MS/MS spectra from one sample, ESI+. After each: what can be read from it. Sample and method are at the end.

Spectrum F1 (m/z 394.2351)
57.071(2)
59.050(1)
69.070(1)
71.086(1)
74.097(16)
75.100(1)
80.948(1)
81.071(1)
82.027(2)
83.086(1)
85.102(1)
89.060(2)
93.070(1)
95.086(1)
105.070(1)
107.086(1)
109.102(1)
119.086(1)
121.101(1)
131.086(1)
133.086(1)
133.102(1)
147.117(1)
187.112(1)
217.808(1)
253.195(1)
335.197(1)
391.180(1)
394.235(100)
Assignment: Best ion formula, uncertain: C23H33NNaO3+. Another ion of the same compound would help confirm this. RT = 9.0 min.
Peak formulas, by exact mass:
- 394.235 = C23H33NNaO3+ (precursor)
- 187.112 = C13H15O+
- 109.102 = C8H13+
- 107.086 = C8H11+
- 95.086 = C7H11+
- 93.070 = C7H9+
- 83.086 = C6H11+
- 82.027 = C2H5NNaO+
- 81.071 = C6H9+
- 74.097 = C4H12N+
- 71.086 = C5H11+
- 69.070 = C5H9+
- 57.071 = C4H9+

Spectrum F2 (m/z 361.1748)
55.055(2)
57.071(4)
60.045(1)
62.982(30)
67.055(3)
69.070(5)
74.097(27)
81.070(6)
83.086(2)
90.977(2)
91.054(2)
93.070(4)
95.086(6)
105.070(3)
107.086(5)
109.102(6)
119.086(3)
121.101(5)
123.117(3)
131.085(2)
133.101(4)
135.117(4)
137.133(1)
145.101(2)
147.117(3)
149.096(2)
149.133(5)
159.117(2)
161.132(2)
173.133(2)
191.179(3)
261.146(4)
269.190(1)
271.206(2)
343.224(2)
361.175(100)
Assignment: By mass alone: 149.133 C11H17+, 119.086 C9H11+, 109.102 C8H13+, 107.086 C8H11+, 105.070 C8H9+, 95.086 C7H11+, 93.070 C7H9+, 91.054 C7H7+, 83.086 C6H11+, 81.070 C6H9+, 74.097 C4H12N+, 67.055 C5H7+. No formula scored well. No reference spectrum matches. RT = 9.0 min

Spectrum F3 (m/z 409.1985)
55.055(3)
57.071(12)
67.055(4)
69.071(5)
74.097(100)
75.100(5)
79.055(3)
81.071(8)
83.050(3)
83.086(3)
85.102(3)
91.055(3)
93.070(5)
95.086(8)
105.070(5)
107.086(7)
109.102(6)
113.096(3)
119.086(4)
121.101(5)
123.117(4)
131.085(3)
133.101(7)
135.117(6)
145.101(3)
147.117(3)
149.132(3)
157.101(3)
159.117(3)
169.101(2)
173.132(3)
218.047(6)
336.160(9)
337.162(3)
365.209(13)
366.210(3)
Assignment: Ion formula C23H30NaO5+; adduct and structure open. Another ion of the same compound would help confirm this. Much of the strong signal is not assigned to this ion. RT = 8.9 min

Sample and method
Source given for the study: environmental samples
Instrument: Q Exactive HF
Preparation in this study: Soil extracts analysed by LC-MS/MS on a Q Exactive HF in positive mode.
Setting: forest
Material: forest soil
Method: positive mode LC-MS/MS, Q Exactive HF
Title: Tuebingen Forest Soil Meta-Metabolome
Keywords: Soil, Meta-Metabolome
Accession: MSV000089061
